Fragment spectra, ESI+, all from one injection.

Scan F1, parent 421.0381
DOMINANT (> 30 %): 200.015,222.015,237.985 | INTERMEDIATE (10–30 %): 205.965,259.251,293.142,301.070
Ranked ion formulas (unconfirmed): C16H14NaO12+ 0.10. Retention time: 4.7 min.

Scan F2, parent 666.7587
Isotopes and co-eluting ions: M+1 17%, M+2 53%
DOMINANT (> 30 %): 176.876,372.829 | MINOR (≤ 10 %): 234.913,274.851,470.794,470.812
Reads as inorganic or metal-containing ion. Confidence 0.80. Retention time: 4.8 min.

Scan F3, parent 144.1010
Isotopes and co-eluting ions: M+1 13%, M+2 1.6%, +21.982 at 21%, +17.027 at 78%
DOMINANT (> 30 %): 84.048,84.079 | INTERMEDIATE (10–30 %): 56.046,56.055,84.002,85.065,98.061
The ion is C7H14NO2+. A better scan would help confirm this. Some main peaks are unassigned, so the spectrum may be mixed. Retention time: 4.7 min.

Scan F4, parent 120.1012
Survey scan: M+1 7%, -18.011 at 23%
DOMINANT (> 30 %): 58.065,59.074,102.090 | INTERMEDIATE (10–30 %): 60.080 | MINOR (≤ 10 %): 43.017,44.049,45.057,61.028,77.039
The ion is C5H14NO2+. A better scan would help confirm this. Retention time: 4.6 min.

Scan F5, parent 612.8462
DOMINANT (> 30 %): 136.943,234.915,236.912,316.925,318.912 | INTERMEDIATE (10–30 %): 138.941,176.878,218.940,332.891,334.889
Reads as inorganic or metal-containing ion. Confidence 0.80. Retention time: 4.8 min.

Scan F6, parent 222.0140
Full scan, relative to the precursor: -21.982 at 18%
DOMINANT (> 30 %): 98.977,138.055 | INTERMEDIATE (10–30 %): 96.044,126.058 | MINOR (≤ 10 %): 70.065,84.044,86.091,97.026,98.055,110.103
By mass alone: 70.065 C4H8N+. Retention time: 4.7 min.

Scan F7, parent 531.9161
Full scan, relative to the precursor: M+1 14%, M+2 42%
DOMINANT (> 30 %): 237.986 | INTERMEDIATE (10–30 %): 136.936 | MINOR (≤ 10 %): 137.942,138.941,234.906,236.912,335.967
Reads as inorganic or metal-containing ion. Confidence 0.80. Retention time: 4.8 min.

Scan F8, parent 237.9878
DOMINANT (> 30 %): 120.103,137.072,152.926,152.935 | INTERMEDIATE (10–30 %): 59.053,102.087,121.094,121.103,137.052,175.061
Reads as inorganic or metal-containing ion. A better scan would help confirm this. Confidence 0.78. Retention time: 4.7 min.

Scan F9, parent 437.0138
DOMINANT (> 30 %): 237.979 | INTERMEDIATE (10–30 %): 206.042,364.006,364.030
Reads as inorganic or metal-containing ion. A better scan would help confirm this. Confidence 0.67. Retention time: 4.7 min.

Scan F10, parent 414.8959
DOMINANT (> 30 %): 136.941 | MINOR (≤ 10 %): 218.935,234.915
Reads as inorganic or metal-containing ion. A better scan would help confirm this. Confidence 0.76. Retention time: 4.8 min.

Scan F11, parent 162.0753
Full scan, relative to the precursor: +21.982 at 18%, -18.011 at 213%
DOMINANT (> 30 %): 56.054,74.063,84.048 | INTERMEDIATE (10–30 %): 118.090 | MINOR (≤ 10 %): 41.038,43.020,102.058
The ion is C6H12NO4+. Some main peaks are unassigned, so the spectrum may be mixed. Retention time: 4.6 min.

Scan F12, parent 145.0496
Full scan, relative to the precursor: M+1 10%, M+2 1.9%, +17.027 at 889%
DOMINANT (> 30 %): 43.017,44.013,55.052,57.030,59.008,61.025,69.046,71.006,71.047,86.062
Tentative composition C6H9O4+. Some main peaks are unassigned, so the spectrum may be mixed. Retention time: 4.7 min.

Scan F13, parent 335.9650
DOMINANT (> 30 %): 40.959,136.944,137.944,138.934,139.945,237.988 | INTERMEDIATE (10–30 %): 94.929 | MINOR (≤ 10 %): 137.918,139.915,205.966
Reads as inorganic or metal-containing ion. Confidence 0.80. The spectrum may be mixed. Retention time: 4.8 min.

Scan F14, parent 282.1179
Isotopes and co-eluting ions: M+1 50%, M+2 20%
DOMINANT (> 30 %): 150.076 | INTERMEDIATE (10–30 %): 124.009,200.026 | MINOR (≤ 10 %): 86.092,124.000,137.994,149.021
Precursor loses C5H8O4 to 150.076. Retention time: 4.7 min.

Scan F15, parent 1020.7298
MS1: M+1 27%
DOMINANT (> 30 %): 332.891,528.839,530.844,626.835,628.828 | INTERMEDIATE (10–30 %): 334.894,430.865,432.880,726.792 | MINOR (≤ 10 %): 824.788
Likely salt cluster ion: C11H6O20F15P2Na6K2+. A better scan would help confirm this. Confidence 0.73. Retention time: 4.8 min.

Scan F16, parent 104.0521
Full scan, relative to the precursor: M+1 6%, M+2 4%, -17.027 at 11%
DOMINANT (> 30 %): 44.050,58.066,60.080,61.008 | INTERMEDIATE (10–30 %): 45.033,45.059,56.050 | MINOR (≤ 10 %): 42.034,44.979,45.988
Likely formula C4H9NS ([M+H]+, ion C4H10NS+). Confidence 0.88. Retention time: 4.6 min.
Fragment ions: 60.080 C3H10N+ loss of CS | 58.066 C3H8N+ loss of CH2S | 56.050 C3H6N+ loss of CH4S | 44.979 CHS+ loss of C3H9N | 44.050 C2H6N+ loss of C2H4S | 42.034 C2H4N+ loss of C2H6S
Chance of each structure for C4H9NS [M+H]+: Thiomorpholine, C1CSCCN1, p=25% | 2-methyl-1,3-thiazolidine, CC1NCCS1, p=5% | not listed, p=70%

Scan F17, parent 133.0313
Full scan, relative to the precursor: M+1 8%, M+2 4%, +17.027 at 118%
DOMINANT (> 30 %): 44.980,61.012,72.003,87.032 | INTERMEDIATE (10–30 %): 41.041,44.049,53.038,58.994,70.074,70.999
The ion is C5H9O2S+. Another ion of the same compound would help confirm this. Some main peaks are unassigned, so the spectrum may be mixed. Retention time: 4.6 min.

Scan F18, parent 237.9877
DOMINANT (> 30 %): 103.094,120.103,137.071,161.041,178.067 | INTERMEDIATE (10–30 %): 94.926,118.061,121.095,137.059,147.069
Reads as inorganic or metal-containing ion. A better scan would help confirm this. Confidence 0.78. Retention time: 4.6 min.

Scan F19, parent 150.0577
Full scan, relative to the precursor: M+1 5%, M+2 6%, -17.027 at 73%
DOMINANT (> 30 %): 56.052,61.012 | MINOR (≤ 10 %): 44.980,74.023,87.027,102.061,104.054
The ion is C5H12NO2S+. Another ion of the same compound would help confirm this. Some main peaks are unassigned, so the spectrum may be mixed. Retention time: 4.6 min.

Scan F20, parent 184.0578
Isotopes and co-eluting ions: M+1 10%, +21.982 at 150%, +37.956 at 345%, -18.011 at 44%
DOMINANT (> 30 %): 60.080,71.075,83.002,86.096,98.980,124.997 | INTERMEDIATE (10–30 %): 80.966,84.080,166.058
The ion is C6H11NNaO4+. Another ion of the same compound would help confirm this. Some main peaks are unassigned, so the spectrum may be mixed. Retention time: 4.7 min.

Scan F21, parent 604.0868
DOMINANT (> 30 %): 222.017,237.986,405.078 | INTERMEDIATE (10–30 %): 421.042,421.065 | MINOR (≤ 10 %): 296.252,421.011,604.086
Ranked ion formulas (unconfirmed): C28H23NNaO11S+ 0.11. Retention time: 4.7 min.

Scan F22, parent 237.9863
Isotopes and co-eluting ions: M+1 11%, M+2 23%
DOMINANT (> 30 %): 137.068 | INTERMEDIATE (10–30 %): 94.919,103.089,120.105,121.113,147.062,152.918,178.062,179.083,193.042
Reads as inorganic or metal-containing ion. A better scan would help confirm this. Confidence 0.78. Retention time: 4.6 min.

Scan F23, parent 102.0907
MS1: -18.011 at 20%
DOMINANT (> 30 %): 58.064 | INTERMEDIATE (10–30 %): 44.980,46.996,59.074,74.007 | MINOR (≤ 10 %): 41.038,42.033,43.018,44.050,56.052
Tentative composition C5H12NO+. Confidence 0.82. Retention time: 4.6 min.
Fragment ions: 58.064 C3H8N+ loss of C2H4O | 44.050 C2H6N+ loss of C3H6O
Chance of each structure for C5H11NO [M+H]+: N-Methylmorpholine, CN1CCOCC1, p=10% | not listed, p=90%

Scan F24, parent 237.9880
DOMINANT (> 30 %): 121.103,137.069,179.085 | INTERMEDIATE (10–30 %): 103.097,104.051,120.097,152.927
Reads as inorganic or metal-containing ion. A better scan would help confirm this. Confidence 0.78. Retention time: 4.7 min.

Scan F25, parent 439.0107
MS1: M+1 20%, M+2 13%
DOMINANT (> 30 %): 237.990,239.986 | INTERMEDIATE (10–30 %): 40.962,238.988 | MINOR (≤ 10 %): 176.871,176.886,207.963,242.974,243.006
Reads as inorganic or metal-containing ion. Confidence 0.80. Retention time: 4.8 min.

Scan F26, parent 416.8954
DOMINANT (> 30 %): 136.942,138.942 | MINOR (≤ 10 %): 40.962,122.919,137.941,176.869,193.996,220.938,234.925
Reads as inorganic or metal-containing ion. Confidence 0.80. Retention time: 4.8 min.

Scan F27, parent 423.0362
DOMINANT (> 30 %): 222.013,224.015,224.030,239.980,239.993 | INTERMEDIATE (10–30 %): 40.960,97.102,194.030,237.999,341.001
By mass alone: 97.102 C7H13+. Ranked ion formulas (unconfirmed): C12H16N4O9PS+ 0.10. Retention time: 4.7 min.

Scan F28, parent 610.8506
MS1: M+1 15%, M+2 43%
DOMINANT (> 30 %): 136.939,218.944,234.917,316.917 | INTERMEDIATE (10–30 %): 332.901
Reads as inorganic or metal-containing ion. Confidence 0.80. Retention time: 4.8 min.

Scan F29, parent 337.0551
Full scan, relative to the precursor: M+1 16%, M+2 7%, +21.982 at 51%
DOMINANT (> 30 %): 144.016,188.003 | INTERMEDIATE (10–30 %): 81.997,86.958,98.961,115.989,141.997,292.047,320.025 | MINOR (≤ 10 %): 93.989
Ranked ion formulas (unconfirmed): C9H14N4O8P+ 0.14. Retention time: 4.7 min.

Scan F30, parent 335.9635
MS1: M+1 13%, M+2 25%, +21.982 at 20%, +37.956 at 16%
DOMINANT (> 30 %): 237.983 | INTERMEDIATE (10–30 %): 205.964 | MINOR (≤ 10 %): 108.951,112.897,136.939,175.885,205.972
Reads as inorganic or metal-containing ion. Confidence 0.65. Retention time: 4.8 min.

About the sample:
Source: Homo sapiens
Acquired on: ABI Sciex 6600 TripleTOF
Strain: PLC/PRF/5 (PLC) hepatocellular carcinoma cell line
Genotype: circLARP2 knockout
Material: Cultured cells
Sample: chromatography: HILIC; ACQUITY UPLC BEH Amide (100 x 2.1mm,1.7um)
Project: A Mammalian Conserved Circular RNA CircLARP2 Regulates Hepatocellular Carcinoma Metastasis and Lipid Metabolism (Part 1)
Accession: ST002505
